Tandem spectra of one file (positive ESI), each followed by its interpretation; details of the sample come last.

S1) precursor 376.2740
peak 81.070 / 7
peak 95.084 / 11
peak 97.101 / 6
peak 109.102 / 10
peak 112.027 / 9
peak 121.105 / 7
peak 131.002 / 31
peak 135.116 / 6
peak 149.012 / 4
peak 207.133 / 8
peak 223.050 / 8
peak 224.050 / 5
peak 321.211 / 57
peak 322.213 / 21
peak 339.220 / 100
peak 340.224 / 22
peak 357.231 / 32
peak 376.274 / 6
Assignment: Small ions: 109.102 C8H13+, 97.101 C7H13+, 81.070 C6H9+. RT = 485 s

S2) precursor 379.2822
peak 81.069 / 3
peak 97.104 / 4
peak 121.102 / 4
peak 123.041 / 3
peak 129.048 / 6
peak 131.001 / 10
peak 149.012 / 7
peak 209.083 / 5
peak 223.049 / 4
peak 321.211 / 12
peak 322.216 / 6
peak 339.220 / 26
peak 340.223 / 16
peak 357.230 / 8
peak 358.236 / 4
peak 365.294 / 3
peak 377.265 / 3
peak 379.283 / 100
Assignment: Ion formula C21H40NaO4+; adduct and structure open. Another ion of the same compound would help confirm this. RT = 484 s

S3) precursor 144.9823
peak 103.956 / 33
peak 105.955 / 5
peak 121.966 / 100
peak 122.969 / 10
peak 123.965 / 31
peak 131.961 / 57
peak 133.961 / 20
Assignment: Likely inorganic or metal-containing ion. Confidence 0.80. RT = 497 s

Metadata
Organism or sample type: Mus musculus
Mass spectrometer: maXis
Preparation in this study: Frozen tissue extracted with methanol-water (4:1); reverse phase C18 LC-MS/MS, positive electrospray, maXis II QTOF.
Medium: protein restricted
Extract: methanol-water (4:1)
Method: C18 reverse phase, ESI positive, maXis II
Treatment: gavage of labeled Leu-CA
Material: colon
Latitude and longitude as deposited: 32.88 N, 117.23 W
Sex: male
Data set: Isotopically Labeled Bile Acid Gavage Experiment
